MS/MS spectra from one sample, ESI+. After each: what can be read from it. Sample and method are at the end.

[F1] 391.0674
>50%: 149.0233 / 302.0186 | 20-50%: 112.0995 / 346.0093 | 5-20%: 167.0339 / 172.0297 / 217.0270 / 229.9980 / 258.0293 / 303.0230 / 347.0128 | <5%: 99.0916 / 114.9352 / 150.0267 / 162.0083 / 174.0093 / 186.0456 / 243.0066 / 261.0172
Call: Precursor loses C2H7N to 346.0093. RT = 5.8 min

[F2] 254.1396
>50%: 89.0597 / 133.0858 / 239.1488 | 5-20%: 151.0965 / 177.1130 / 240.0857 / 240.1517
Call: Small ions: 133.0858 C6H13O3+, 89.0597 C4H9O2+. RT = 0.6 min

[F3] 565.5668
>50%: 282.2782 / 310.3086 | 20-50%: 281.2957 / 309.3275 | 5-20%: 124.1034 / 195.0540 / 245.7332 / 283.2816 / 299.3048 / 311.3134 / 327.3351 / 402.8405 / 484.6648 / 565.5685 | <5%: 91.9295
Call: Ion formula probably C36H73N2O2+. The call may need more than this one scan. RT = 2.4 min.
Annotated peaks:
- 565.5685: C36H73N2O2+ precursor
- 309.3275: C20H41N2+
- 299.3048: C18H39N2O+
- 282.2782: C18H36NO+
- 281.2957: C18H37N2+
Structure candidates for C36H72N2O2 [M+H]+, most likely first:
- N-[2-(hexadecanoylamino)ethyl]octadecanamide, CCCCCCCCCCCCCCCCCC(=O)NCCNC(=O)CCCCCCCCCCCCCCC 0.11
- CCCCCCCCCCCCCCCC(=O)NCCN(CC)C(=O)CCCCCCCCCCCCCCC (in silico) 0.05
- other 0.84

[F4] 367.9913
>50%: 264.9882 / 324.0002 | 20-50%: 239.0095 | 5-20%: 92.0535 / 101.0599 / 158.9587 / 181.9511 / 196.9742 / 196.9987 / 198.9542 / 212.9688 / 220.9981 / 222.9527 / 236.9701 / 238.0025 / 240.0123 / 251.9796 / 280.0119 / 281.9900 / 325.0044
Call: Reads as metal adduct ion. RT = 5.8 min

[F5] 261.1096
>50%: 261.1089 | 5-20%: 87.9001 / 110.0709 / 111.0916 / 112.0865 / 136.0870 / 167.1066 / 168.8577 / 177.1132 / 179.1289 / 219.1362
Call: Ion formula probably C10H22KO5+. Another ion of the same compound would help confirm this. RT = 0.5 min

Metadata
Mass spectrometer: Q Exactive
Run type: blank
Method: HILIC positive DDA Q Exactive
Study: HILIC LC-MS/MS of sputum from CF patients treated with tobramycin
